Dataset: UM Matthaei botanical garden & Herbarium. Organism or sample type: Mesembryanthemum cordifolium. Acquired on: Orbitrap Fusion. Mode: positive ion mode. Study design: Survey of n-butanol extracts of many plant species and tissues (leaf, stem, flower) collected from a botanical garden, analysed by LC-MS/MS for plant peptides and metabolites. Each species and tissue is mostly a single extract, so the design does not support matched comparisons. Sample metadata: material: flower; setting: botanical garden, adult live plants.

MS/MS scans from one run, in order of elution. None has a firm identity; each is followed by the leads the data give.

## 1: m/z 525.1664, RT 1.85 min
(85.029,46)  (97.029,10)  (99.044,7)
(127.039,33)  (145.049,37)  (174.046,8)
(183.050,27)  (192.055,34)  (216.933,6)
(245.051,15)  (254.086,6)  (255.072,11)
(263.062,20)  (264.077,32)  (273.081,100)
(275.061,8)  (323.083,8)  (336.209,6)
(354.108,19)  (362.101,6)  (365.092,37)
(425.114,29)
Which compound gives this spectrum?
Small ions: 99.044 C5H7O2+, 97.029 C5H5O2+, 85.029 C4H5O2+. Formula: undetermined. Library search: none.

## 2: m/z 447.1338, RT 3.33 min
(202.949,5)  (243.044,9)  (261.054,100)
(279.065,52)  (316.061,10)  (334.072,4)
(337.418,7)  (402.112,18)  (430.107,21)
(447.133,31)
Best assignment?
Neutral losses: NH3 to 430.107, CH3NO to 402.112. Formula candidates: C23H24N2NaO4S+ (79% of fragment height); C19H28ClN2O6S+ (79% of fragment height). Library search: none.

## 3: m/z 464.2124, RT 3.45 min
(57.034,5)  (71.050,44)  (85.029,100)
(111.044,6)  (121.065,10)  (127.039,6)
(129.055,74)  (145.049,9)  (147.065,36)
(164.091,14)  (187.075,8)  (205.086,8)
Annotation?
Tentatively CC1OC(OCC2OC(OCCc3ccc(O)cc3)C(O)C(O)C2O)C(O)C(O)C1O or a related isomer (C20H30O11, [M+NH4]+). Likely class: Organooxygen compounds. Estimated probability 0.51.
Assigned peaks: 57.034: C3H5O+; 71.050: C4H7O+; 85.029: C4H5O2+; 111.044: C6H7O2+; 121.065: C8H9O+; 127.039: C6H7O3+; 129.055: C6H9O3+; 145.049: C6H9O4+; 147.065: C6H11O4+; 164.091: C6H14NO4+; 187.075: C12H11O2+; 205.086: C12H13O3+
Possible structures for C20H30O11 [M+NH4]+ (probability): 0.08 crosatoside B, CC1OC(OC2C(OCCc3ccc(O)cc3)OC(CO)C(O)C2O)C(O)C(O)C1O; 0.07 CC1OC(OCC2OC(Oc3ccc(CCO)cc3)C(O)C(O)C2O)C(O)C(O)C1O; 0.05 CC1OC(OCC2OC(OCCc3ccc(O)cc3)C(O)C(O)C2O)C(O)C(O)C1O; 0.80 something else

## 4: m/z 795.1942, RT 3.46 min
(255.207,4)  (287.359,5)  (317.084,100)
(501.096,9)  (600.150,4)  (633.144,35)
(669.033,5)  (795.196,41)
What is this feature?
Ion C33H40NaO21+, likely [M+Na]+ of C33H40O21; structure open. Likely class: Flavonoids. Estimated probability 0.71.
Assigned peaks: 317.084: C11H18NaO9+; 501.096: C13H25O20+; 633.144: C27H30NaO16+; 795.196: C33H40NaO21+ (precursor)

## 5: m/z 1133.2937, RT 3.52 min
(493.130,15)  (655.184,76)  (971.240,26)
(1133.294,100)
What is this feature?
Tentatively COc1cc(C=CC(=O)OC2C(OC3C(Oc4c(-c5ccc(O)cc5)oc5cc(OC6OC(CO)C(OC7OC(CO)C(O)C(O)C7O)C(O)C6O)cc(O)c5c4=O)OC(CO)C(O)C3O)OC(CO)C(O)C2O)ccc1O or a related isomer (C49H58O29, [M+Na]+). A better scan would help confirm this. Estimated probability 0.67.
Assigned peaks: 971.240: C43H48NaO24+; 1133.294: C49H58NaO29+ (precursor)

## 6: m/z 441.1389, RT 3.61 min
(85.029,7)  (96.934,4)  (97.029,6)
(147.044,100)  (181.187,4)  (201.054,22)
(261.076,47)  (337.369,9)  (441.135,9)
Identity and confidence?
Best ion formula, uncertain: C20H25O11+. Estimated probability 0.83.
Assigned peaks: 85.029: C4H5O2+; 97.029: C5H5O2+; 147.044: C9H7O2+; 261.076: C14H13O5+; 441.135: C20H25O11+ (precursor)

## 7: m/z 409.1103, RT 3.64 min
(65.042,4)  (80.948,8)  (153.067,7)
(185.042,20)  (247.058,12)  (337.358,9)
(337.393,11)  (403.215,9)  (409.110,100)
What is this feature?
Best ion formula, uncertain: C17H22NaO10+.

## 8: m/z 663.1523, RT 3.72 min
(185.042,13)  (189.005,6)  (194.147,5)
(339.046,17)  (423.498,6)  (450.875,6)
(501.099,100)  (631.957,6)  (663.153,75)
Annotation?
Ion C28H32NaO17+, likely [M+Na]+ of C28H32O17; structure open. Likely class: Flavonoids. Estimated probability 0.98.
Assigned peaks: 185.042: C6H10NaO5+; 339.046: C16H12NaO7+; 501.099: C22H22NaO12+; 663.153: C28H32NaO17+ (precursor)
Possible structures for C28H32O17 [M+Na]+ (probability): 0.18 Isorhamnetin-3,7-di-O-glucoside, COc1cc(-c2oc3cc(OC4OC(CO)C(O)C(O)C4O)cc(O)c3c(=O)c2OC2OC(CO)C(O)C(O)C2O)ccc1O; 0.10 COc1cc(-c2oc3cc(O)cc(O)c3c(=O)c2OC2OC(CO)C(O)C(O)C2O)ccc1OC1OC(CO)C(O)C(O)C1O; 0.72 something else

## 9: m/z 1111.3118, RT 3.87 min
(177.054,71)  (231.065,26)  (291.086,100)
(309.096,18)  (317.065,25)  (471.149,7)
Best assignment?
Tentatively COc1cc(C=CC(=O)OCC2OC(Oc3c(-c4ccc(OC5OC(CO)C(O)C(O)C5O)cc4)oc4cc(OC5OC(CO)C(OC6OC(CO)C(O)C(O)C6O)C(O)C5O)cc(O)c4c3=O)C(O)C(O)C2O)ccc1O or a related isomer (C49H58O29, [M+H]+). Likely class: Flavonoids. Estimated probability 0.53.
Assigned peaks: 177.054: C10H9O3+; 231.065: C13H11O4+; 291.086: C15H15O6+; 309.096: C15H17O7+; 317.065: C16H13O7+; 471.149: C21H27O12+

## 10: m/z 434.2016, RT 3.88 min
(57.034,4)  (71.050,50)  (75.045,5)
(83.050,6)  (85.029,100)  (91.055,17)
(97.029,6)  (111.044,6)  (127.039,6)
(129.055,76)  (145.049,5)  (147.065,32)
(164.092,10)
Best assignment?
Tentatively CC1OC(OC2C(OCc3ccccc3)OC(CO)C(O)C2O)C(O)C(O)C1O or a related isomer (C19H28O10, [M+NH4]+). Likely class: Organooxygen compounds. Estimated probability 0.52.
Assigned peaks: 57.034: C3H5O+; 71.050: C4H7O+; 75.045: C3H7O2+; 83.050: C5H7O+; 85.029: C4H5O2+; 91.055: C7H7+; 97.029: C5H5O2+; 111.044: C6H7O2+; 127.039: C6H7O3+; 129.055: C6H9O3+; 145.049: C6H9O4+; 147.065: C6H11O4+; 164.092: C6H14NO4+
Possible structures for C19H28O10 [M+NH4]+ (probability): 0.15 hydrangeifolin I, CC1OC(OCC2OC(OCc3ccccc3)C(O)C(O)C2O)C(O)C(O)C1O; 0.12 CC1OC(OC2C(OCc3ccccc3)OC(CO)C(O)C2O)C(O)C(O)C1O; 0.73 something else

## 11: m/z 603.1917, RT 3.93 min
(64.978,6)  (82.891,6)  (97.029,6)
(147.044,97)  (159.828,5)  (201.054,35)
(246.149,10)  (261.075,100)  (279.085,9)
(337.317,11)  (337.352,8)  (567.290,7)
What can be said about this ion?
Best ion formula, uncertain: C26H35O16+. Estimated probability 0.79.
Assigned peaks: 97.029: C5H5O2+; 147.044: C9H7O2+; 201.054: C12H9O3+; 261.075: C14H13O5+; 279.085: C14H15O6+

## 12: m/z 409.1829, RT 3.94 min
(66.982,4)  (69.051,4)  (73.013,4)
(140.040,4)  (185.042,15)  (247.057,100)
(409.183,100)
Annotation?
Best ion formula, uncertain: C19H30NaO8+. A better scan would help confirm this. Estimated probability 0.76.
Assigned peaks: 185.042: C6H10NaO5+; 247.057: C11H12NaO5+; 409.183: C19H30NaO8+ (precursor)

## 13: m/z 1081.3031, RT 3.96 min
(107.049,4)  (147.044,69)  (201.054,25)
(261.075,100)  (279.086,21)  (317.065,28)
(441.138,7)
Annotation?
Best ion formula, uncertain: C48H57O28+. Likely class: Flavonoids. Estimated probability 0.85.
Assigned peaks: 107.049: C7H7O+; 147.044: C9H7O2+; 201.054: C12H9O3+; 261.075: C14H13O5+; 279.086: C14H15O6+; 317.065: C16H13O7+; 441.138: C20H25O11+
Possible structures for C48H56O28 [M+H]+ (probability): 0.12 O=C(C=Cc1ccc(OC2OC(CO)C(O)C(O)C2O)cc1)OCC1OC(Oc2c(-c3ccc(OC4OC(CO)C(O)C(O)C4O)cc3)oc3cc(OC4OC(CO)C(O)C(O)C4O)cc(O)c3c2=O)C(O)C(O)C1O; 0.06 CC1OC(OCC2OC(Oc3c(-c4ccc(O)c(O)c4)oc4cc(O)cc(O)c4c3=O)C(OC(=O)C=Cc3ccc(O)cc3)C(OC3OC(CO)C(O)C(O)C3O)C2O)C(O)C(OC2OC(CO)C(O)C(O)C2O)C1O; 0.04 O=C(C=Cc1ccc(O)cc1)OCC1OC(OC2C(OC3C(Oc4c(-c5ccc(O)cc5)oc5cc(OC6OC(CO)C(O)C(O)C6O)cc(O)c5c4=O)OC(CO)C(O)C3O)OC(CO)C(O)C2O)C(O)C(O)C1O; 0.03 CC1OC(OCC2OC(Oc3c(-c4ccc(O)c(O)c4)oc4cc(OC5OC(CO)C(O)C(O)C5O)cc(O)c4c3=O)C(OC3OC(COC(=O)C=Cc4ccc(O)cc4)C(O)C(O)C3O)C(O)C2O)C(O)C(O)C1O; 0.75 something else

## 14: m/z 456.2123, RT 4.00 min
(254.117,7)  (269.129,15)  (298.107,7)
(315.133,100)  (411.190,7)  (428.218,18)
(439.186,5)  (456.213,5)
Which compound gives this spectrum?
Tentatively Renieramide, CC(C)CC1NC(=O)C(N)Cc2ccc(O)c(c2)Oc2ccc(cc2)CC(C(=O)O)NC1=O or a related isomer (C24H29N3O6, [M+H]+). Likely class: Carboxylic acids and derivatives. Estimated probability 0.53.
Assigned peaks: 254.117: C16H16NO2+; 269.129: C16H17N2O2+; 298.107: C17H16NO4+; 315.133: C17H19N2O4+; 411.190: C23H27N2O5+; 428.218: C23H30N3O5+; 439.186: C24H27N2O6+; 456.213: C24H30N3O6+ (precursor)
Possible structures for C24H29N3O6 [M+H]+ (probability): 0.53 Renieramide, CC(C)CC1NC(=O)C(N)Cc2ccc(O)c(c2)Oc2ccc(cc2)CC(C(=O)O)NC1=O; 0.47 something else

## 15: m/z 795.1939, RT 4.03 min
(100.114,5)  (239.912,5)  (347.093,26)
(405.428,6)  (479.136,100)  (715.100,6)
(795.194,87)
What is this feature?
Ion C33H40NaO21+, likely [M+Na]+ of C33H40O21; structure open. Likely class: Flavonoids. Estimated probability 0.74.
Assigned peaks: 347.093: C21H15O5+; 795.194: C33H40NaO21+ (precursor)
Possible structures for C33H40O21 [M+Na]+ (probability): 0.04 COc1cc(-c2oc3cc(O)cc(O)c3c(=O)c2OC2OC(CO)C(O)C(OC3OC(CO)C(O)C(O)C3O)C2OC2OCC(O)C(O)C2O)ccc1O; 0.03 COc1cc(O)c2c(=O)c(OC3OC(COC4OC(CO)C(O)C(O)C4O)C(O)C(OC4OCC(O)C(O)C4O)C3O)c(-c3ccc(O)c(O)c3)oc2c1; 0.03 COc1cc(-c2oc3cc(O)cc(O)c3c(=O)c2OC2OCC(OC3OC(COC4OC(CO)C(O)C(O)C4O)C(O)C(O)C3O)C(O)C2O)ccc1O (in silico); 0.90 something else
